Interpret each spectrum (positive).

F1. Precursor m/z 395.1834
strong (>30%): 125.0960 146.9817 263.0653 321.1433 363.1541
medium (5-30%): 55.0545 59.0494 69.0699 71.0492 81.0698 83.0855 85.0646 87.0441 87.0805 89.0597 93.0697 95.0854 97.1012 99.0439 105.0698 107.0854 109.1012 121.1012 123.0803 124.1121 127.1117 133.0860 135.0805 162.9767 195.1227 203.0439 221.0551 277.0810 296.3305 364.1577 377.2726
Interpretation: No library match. No formula scored well. Small ions: 135.0805 C9H11O+, 127.1117 C8H15O+, 125.0960 C8H13O+, 124.1121 C8H14N+, 123.0803 C8H11O+, 121.1012 C9H13+, 109.1012 C8H13+, 107.0854 C8H11+, 105.0698 C8H9+, 99.0439 C5H7O2+, 97.1012 C7H13+, 95.0854 C7H11+, 93.0697 C7H9+, 89.0597 C4H9O2+, 87.0805 C5H11O+, 87.0441 C4H7O2+, 85.0646 C5H9O+, 83.0855 C6H11+, 81.0698 C6H9+, 71.0492 C4H7O+, 69.0699 C5H9+, 59.0494 C3H7O+, 55.0545 C4H7+. Retention time: 5.2 min.

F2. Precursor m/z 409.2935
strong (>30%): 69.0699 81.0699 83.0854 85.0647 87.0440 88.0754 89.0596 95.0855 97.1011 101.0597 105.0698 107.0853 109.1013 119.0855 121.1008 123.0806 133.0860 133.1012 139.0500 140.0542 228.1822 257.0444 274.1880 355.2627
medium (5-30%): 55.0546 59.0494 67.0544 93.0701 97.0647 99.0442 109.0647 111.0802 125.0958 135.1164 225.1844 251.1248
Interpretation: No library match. No formula scored well. Losses from the precursor: 3 H2O to 355.2627. Small ions: 139.0500 C6H7N2O2+, 135.1164 C10H15+, 125.0958 C8H13O+, 123.0806 C8H11O+, 121.1008 C9H13+, 119.0855 C9H11+, 111.0802 C7H11O+, 109.1013 C8H13+, 109.0647 C7H9O+, 107.0853 C8H11+, 105.0698 C8H9+, 101.0597 C5H9O2+, 99.0442 C5H7O2+, 97.1011 C7H13+, 97.0647 C6H9O+, 95.0855 C7H11+, 93.0701 C7H9+, 89.0596 C4H9O2+, 88.0754 C4H10NO+, 87.0440 C4H7O2+, 85.0647 C5H9O+, 83.0854 C6H11+, 81.0699 C6H9+, 69.0699 C5H9+, 67.0544 C5H7+, 59.0494 C3H7O+, 55.0546 C4H7+. Retention time: 5.2 min.

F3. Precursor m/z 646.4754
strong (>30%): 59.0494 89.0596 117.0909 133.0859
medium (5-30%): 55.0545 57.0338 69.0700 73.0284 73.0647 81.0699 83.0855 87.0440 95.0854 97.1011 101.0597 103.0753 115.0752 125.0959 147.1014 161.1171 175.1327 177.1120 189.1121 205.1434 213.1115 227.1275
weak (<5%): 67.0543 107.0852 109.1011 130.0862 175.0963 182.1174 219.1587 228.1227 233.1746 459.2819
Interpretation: Likely formula C31H64O12 ([M+NH4]+, ion C31H68NO12+). Likely class: Organooxygen compounds. Retention time: 5.2 min.
Peaks:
m/z 233.1746 C12H25O4+
m/z 227.1275 C12H19O4+
m/z 213.1115 C11H17O4+
m/z 205.1434 C10H21O4+
m/z 189.1121 C9H17O4+
m/z 177.1120 C8H17O4+
m/z 175.1327 C9H19O3+
m/z 175.0963 C8H15O4+
m/z 161.1171 C8H17O3+
m/z 147.1014 C7H15O3+
m/z 125.0959 C8H13O+
m/z 117.0909 C6H13O2+
m/z 115.0752 C6H11O2+
m/z 109.1011 C8H13+
m/z 107.0852 C8H11+
m/z 103.0753 C5H11O2+
m/z 101.0597 C5H9O2+
m/z 97.1011 C7H13+
m/z 95.0854 C7H11+
m/z 89.0596 C4H9O2+
m/z 87.0440 C4H7O2+
m/z 83.0855 C6H11+
m/z 81.0699 C6H9+
m/z 73.0647 C4H9O+
m/z 73.0284 C3H5O2+
m/z 69.0700 C5H9+
m/z 59.0494 C3H7O+
m/z 57.0338 C3H5O+
m/z 55.0545 C4H7+

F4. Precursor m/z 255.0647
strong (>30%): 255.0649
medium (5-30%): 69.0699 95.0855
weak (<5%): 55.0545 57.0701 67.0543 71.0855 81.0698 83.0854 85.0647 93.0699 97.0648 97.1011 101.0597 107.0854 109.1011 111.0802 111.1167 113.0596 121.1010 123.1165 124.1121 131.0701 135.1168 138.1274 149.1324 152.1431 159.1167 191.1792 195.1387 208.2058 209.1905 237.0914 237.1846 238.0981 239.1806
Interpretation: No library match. No formula scored well. Small ions: 131.0701 C6H11O3+, 113.0596 C6H9O2+, 111.0802 C7H11O+, 101.0597 C5H9O2+, 97.1011 C7H13+, 97.0648 C6H9O+, 95.0855 C7H11+, 93.0699 C7H9+, 85.0647 C5H9O+, 83.0854 C6H11+, 81.0698 C6H9+, 71.0855 C5H11+, 69.0699 C5H9+, 67.0543 C5H7+, 57.0701 C4H9+, 55.0545 C4H7+. Retention time: 5.2 min.

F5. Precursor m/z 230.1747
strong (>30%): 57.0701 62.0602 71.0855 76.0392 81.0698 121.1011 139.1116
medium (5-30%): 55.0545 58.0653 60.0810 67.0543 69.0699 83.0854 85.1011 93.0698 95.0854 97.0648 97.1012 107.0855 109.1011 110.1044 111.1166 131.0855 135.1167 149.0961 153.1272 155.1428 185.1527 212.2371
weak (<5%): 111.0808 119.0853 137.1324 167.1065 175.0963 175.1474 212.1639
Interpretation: [M+H]+ of C12H23NO3; a weak lead is Gly-C10:0, CCCCCCCCCC(=O)NCC(=O)O or something close to it. Retention time: 5.2 min.
Peaks:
m/z 212.1639 C12H22NO2+
m/z 185.1527 C11H21O2+
m/z 167.1065 C10H15O2+
m/z 155.1428 C10H19O+
m/z 153.1272 C10H17O+
m/z 149.0961 C10H13O+
m/z 139.1116 C9H15O+
m/z 137.1324 C10H17+
m/z 135.1167 C10H15+
m/z 131.0855 C10H11+
m/z 121.1011 C9H13+
m/z 119.0853 C9H11+
m/z 111.1166 C8H15+
m/z 111.0808 C7H11O+
m/z 109.1011 C8H13+
m/z 107.0855 C8H11+
m/z 97.1012 C7H13+
m/z 97.0648 C6H9O+
m/z 95.0854 C7H11+
m/z 93.0698 C7H9+
m/z 85.1011 C6H13+
m/z 83.0854 C6H11+
m/z 81.0698 C6H9+
m/z 76.0392 C2H6NO2+
m/z 71.0855 C5H11+
m/z 69.0699 C5H9+
m/z 67.0543 C5H7+
m/z 62.0602 C2H8NO+
m/z 60.0810 C3H10N+
m/z 58.0653 C3H8N+
m/z 57.0701 C4H9+
m/z 55.0545 C4H7+
Possible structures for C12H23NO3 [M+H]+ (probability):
0.41 Gly-C10:0, CCCCCCCCCC(=O)NCC(=O)O
0.59 not listed

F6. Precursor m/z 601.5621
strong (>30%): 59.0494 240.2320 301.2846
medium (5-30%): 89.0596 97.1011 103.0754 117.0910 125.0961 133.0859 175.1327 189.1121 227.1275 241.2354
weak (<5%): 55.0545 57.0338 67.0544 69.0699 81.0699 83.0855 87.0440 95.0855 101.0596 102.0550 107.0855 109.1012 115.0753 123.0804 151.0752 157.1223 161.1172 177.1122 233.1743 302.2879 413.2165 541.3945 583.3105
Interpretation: Tentative composition C34H73N4O4+. A better scan would help confirm this. Retention time: 5.2 min.
Peaks:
m/z 301.2846 C17H37N2O2+
m/z 240.2320 C15H30NO+
m/z 227.1275 C12H19O4+
m/z 189.1121 C9H17O4+
m/z 175.1327 C9H19O3+
m/z 125.0961 C8H13O+
m/z 117.0910 C6H13O2+
m/z 103.0754 C5H11O2+
m/z 97.1011 C7H13+
m/z 59.0494 C3H7O+

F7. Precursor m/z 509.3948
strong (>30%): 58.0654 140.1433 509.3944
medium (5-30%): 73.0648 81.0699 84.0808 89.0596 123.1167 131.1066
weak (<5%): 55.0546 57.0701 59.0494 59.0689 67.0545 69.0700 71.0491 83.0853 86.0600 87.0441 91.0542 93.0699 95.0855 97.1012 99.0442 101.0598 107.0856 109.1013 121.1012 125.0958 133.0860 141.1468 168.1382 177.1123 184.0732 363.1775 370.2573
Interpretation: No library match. Formula candidates: C29H53N2O5+ (97% of fragment height). Under C29H53N2O5+: fragments: 168.1382 C10H18NO+, 140.1433 C9H18N+, 131.1066 C7H15O2+, 123.1167 C9H15+, 84.0808 C5H10N+, 81.0699 C6H9+, 73.0648 C4H9O+, 58.0654 C3H8N+. Retention time: 5.3 min.

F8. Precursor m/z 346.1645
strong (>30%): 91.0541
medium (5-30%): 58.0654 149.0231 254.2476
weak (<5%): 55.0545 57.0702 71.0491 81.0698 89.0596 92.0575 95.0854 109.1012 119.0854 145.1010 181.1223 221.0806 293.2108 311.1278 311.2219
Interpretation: Likely formula C19H20O5 ([M+NH4]+, ion C19H24NO5+). Retention time: 5.4 min.
Peaks:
m/z 149.0231 C8H5O3+
m/z 91.0541 C7H7+

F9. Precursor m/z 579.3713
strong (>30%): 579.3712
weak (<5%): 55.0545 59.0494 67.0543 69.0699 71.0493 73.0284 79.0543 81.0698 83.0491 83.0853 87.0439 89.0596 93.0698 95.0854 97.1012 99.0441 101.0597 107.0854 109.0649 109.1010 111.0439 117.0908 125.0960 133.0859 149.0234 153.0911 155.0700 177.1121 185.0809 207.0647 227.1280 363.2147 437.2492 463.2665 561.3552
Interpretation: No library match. Formula candidates: C29H55O11+ (91% of fragment height). Small ions: 155.0700 C8H11O3+, 153.0911 C9H13O2+, 125.0960 C8H13O+, 117.0908 C6H13O2+, 111.0439 C6H7O2+, 109.1010 C8H13+, 109.0649 C7H9O+, 107.0854 C8H11+, 101.0597 C5H9O2+, 99.0441 C5H7O2+, 97.1012 C7H13+, 95.0854 C7H11+, 93.0698 C7H9+, 89.0596 C4H9O2+, 87.0439 C4H7O2+, 83.0853 C6H11+, 83.0491 C5H7O+, 81.0698 C6H9+, 79.0543 C6H7+, 73.0284 C3H5O2+, 71.0493 C4H7O+, 69.0699 C5H9+, 67.0543 C5H7+, 59.0494 C3H7O+, 55.0545 C4H7+. Retention time: 5.4 min.

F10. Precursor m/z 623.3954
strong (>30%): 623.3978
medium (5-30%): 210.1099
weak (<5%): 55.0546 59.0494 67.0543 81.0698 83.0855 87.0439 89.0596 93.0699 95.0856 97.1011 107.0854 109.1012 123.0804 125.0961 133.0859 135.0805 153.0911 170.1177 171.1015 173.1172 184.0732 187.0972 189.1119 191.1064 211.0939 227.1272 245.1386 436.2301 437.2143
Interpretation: Tentatively CCCCCCCOCCOCCOCCOCCOCCOCCOCCOCCOCCOCCOCCO (C29H60O12, [M+Na]+). This ion alone may not settle the call. Retention time: 5.4 min.
Peaks:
m/z 623.3978 C29H60NaO12+ precursor
m/z 245.1386 C12H21O5+
m/z 227.1272 C12H19O4+
m/z 191.1064 C12H15O2+
m/z 189.1119 C9H17O4+
m/z 187.0972 C9H15O4+
m/z 173.1172 C9H17O3+
m/z 171.1015 C9H15O3+
m/z 153.0911 C9H13O2+
m/z 135.0805 C9H11O+
m/z 125.0961 C8H13O+
m/z 123.0804 C8H11O+
m/z 109.1012 C8H13+
m/z 107.0854 C8H11+
m/z 97.1011 C7H13+
m/z 95.0856 C7H11+
m/z 93.0699 C7H9+
m/z 89.0596 C4H9O2+
m/z 87.0439 C4H7O2+
m/z 83.0855 C6H11+
m/z 81.0698 C6H9+
m/z 67.0543 C5H7+
m/z 59.0494 C3H7O+
m/z 55.0546 C4H7+

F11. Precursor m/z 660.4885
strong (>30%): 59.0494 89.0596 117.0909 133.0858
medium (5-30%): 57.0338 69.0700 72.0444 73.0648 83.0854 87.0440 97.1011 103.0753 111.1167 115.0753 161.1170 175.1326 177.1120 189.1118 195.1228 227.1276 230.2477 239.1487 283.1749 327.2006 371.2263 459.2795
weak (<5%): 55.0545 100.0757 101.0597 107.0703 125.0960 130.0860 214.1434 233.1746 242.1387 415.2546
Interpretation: Likely formula C32H66O12 ([M+NH4]+, ion C32H70NO12+). A better scan would help confirm this. Retention time: 5.5 min.
Peaks:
m/z 459.2795 C20H43O11+
m/z 415.2546 C18H39O10+
m/z 371.2263 C16H35O9+
m/z 327.2006 C14H31O8+
m/z 283.1749 C12H27O7+
m/z 242.1387 C12H20NO4+
m/z 239.1487 C10H23O6+
m/z 233.1746 C12H25O4+
m/z 230.2477 C14H32NO+
m/z 227.1276 C12H19O4+
m/z 195.1228 C8H19O5+
m/z 189.1118 C9H17O4+
m/z 177.1120 C8H17O4+
m/z 175.1326 C9H19O3+
m/z 161.1170 C8H17O3+
m/z 125.0960 C8H13O+
m/z 117.0909 C6H13O2+
m/z 115.0753 C6H11O2+
m/z 111.1167 C8H15+
m/z 103.0753 C5H11O2+
m/z 101.0597 C5H9O2+
m/z 97.1011 C7H13+
m/z 89.0596 C4H9O2+
m/z 87.0440 C4H7O2+
m/z 83.0854 C6H11+
m/z 73.0648 C4H9O+
m/z 69.0700 C5H9+
m/z 59.0494 C3H7O+
m/z 57.0338 C3H5O+

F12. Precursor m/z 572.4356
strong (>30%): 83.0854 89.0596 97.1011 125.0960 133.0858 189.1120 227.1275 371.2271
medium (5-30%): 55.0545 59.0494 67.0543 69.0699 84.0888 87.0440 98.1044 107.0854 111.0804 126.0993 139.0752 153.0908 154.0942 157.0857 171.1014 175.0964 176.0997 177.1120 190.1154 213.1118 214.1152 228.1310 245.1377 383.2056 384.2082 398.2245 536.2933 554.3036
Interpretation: Tentative composition C28H62NO10+. Retention time: 5.6 min.
Peaks:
m/z 371.2271 C16H35O9+
m/z 245.1377 C12H21O5+
m/z 227.1275 C12H19O4+
m/z 213.1118 C11H17O4+
m/z 189.1120 C9H17O4+
m/z 177.1120 C8H17O4+
m/z 175.0964 C8H15O4+
m/z 171.1014 C9H15O3+
m/z 157.0857 C8H13O3+
m/z 153.0908 C9H13O2+
m/z 139.0752 C8H11O2+
m/z 125.0960 C8H13O+
m/z 111.0804 C7H11O+
m/z 107.0854 C8H11+
m/z 97.1011 C7H13+
m/z 89.0596 C4H9O2+
m/z 87.0440 C4H7O2+
m/z 83.0854 C6H11+
m/z 69.0699 C5H9+
m/z 67.0543 C5H7+
m/z 59.0494 C3H7O+
m/z 55.0545 C4H7+
Possible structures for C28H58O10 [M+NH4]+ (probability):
0.32 CCCCCCCCCCOCCOCCOCCOCCOCCOCCOCCOCCOCCO
0.68 not listed

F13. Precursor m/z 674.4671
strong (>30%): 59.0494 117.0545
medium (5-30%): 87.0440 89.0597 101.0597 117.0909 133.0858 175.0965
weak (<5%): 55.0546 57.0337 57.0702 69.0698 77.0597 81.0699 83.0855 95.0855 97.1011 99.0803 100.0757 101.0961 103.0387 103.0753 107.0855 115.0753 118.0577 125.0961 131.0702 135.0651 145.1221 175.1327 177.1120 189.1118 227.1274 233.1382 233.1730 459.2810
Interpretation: Tentative composition C32H68NO13+. Retention time: 5.6 min.
Peaks:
m/z 227.1274 C12H19O4+
m/z 175.0965 C8H15O4+
m/z 117.0909 C6H13O2+
m/z 117.0545 C5H9O3+
m/z 101.0597 C5H9O2+
m/z 89.0597 C4H9O2+
m/z 87.0440 C4H7O2+
m/z 59.0494 C3H7O+

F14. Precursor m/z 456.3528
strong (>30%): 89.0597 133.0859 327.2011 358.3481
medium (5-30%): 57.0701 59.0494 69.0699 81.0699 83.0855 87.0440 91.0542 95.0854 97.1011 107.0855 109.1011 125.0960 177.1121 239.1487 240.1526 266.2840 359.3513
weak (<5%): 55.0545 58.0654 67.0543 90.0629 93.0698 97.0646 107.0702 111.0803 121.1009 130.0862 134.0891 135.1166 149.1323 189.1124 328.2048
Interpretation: Likely formula C22H46O8 ([M+NH4]+, ion C22H50NO8+). Likely class: Organooxygen compounds. Retention time: 5.6 min.
Peaks:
m/z 327.2011 C14H31O8+
m/z 239.1487 C10H23O6+
m/z 177.1121 C8H17O4+
m/z 125.0960 C8H13O+
m/z 121.1009 C9H13+
m/z 109.1011 C8H13+
m/z 107.0855 C8H11+
m/z 97.1011 C7H13+
m/z 95.0854 C7H11+
m/z 91.0542 C7H7+
m/z 89.0597 C4H9O2+
m/z 87.0440 C4H7O2+
m/z 83.0855 C6H11+
m/z 81.0699 C6H9+
m/z 69.0699 C5H9+
m/z 59.0494 C3H7O+
m/z 57.0701 C4H9+
Possible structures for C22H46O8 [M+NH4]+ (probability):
0.50 CCCCCCCCOCCOCCOCCOCCOCCOCCOCCO
0.07 CCCCC(CC)COCCOCCOCCOCCOCCOCCOCCO
0.43 not listed

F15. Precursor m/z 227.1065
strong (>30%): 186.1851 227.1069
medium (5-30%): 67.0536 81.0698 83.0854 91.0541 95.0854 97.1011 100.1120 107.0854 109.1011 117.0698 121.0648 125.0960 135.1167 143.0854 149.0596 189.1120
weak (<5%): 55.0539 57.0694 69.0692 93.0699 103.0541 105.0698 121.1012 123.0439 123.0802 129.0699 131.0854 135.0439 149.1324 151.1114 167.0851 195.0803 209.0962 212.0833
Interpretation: The ion is C15H15O2+. Possibly formed in the source. Retention time: 5.7 min.
Peaks:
m/z 227.1069 C15H15O2+ precursor
m/z 209.0962 C15H13O+
m/z 195.0803 C14H11O+
m/z 167.0851 C13H11+
m/z 149.0596 C9H9O2+
m/z 143.0854 C11H11+
m/z 135.0439 C8H7O2+
m/z 131.0854 C10H11+
m/z 129.0699 C10H9+
m/z 123.0802 C8H11O+
m/z 123.0439 C7H7O2+
m/z 121.0648 C8H9O+
m/z 117.0698 C9H9+
m/z 107.0854 C8H11+
m/z 105.0698 C8H9+
m/z 103.0541 C8H7+
m/z 95.0854 C7H11+
m/z 93.0699 C7H9+
m/z 91.0541 C7H7+
m/z 81.0698 C6H9+
m/z 69.0692 C5H9+
m/z 67.0536 C5H7+
m/z 57.0694 C4H9+
m/z 55.0539 C4H7+

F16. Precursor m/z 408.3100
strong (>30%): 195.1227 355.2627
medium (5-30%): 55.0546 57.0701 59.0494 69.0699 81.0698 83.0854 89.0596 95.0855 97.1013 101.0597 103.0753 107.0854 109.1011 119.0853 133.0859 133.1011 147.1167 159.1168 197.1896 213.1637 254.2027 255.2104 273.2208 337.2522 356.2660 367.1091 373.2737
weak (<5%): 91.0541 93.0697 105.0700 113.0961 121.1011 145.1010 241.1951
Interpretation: Tentatively Apocholic acid, CC(CCC(=O)O)C1CCC2=C3CCC4CC(O)CCC4(C)C3CC(O)C21C (C24H38O4, [M+NH4]+). Retention time: 5.7 min.
Peaks:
m/z 373.2737 C24H37O3+
m/z 355.2627 C24H35O2+
m/z 337.2522 C24H33O+
m/z 273.2208 C19H29O+
m/z 213.1637 C16H21+
m/z 197.1896 C13H25O+
m/z 159.1168 C12H15+
m/z 147.1167 C11H15+
m/z 145.1010 C11H13+
m/z 121.1011 C9H13+
m/z 119.0853 C9H11+
m/z 113.0961 C7H13O+
m/z 109.1011 C8H13+
m/z 107.0854 C8H11+
m/z 105.0700 C8H9+
m/z 103.0753 C5H11O2+
m/z 101.0597 C5H9O2+
m/z 97.1013 C7H13+
m/z 95.0855 C7H11+
m/z 93.0697 C7H9+
m/z 91.0541 C7H7+
m/z 83.0854 C6H11+
m/z 81.0698 C6H9+
m/z 69.0699 C5H9+
m/z 59.0494 C3H7O+
m/z 57.0701 C4H9+
m/z 55.0546 C4H7+
Possible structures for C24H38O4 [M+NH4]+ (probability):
0.56 Apocholic acid, CC(CCC(=O)O)C1CCC2=C3CCC4CC(O)CCC4(C)C3CC(O)C21C
0.13 CC(CCC(=O)O)=C1CCC2C3C(O)CC4CC(O)CCC4(C)C3CCC12C
0.04 CC(CCC(=O)O)C1C2CCC3C4C(O)CC5CC(O)CCC5(C)C4CCC321
0.27 not listed

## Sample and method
Source given for the study: built environment
Mass spectrometer: Q Exactive
Study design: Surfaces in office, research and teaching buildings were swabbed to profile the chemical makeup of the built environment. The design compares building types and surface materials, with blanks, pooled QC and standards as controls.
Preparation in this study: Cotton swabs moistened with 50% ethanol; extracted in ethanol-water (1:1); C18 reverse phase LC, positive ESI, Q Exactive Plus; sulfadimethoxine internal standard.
Extract: 50% ethanol
Setting: research building
Method: C18 positive ESI Q Exactive Plus
Material: linoleum surface swab
Surface location: elevatorFloor
Project: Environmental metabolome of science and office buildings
Tags: built environment
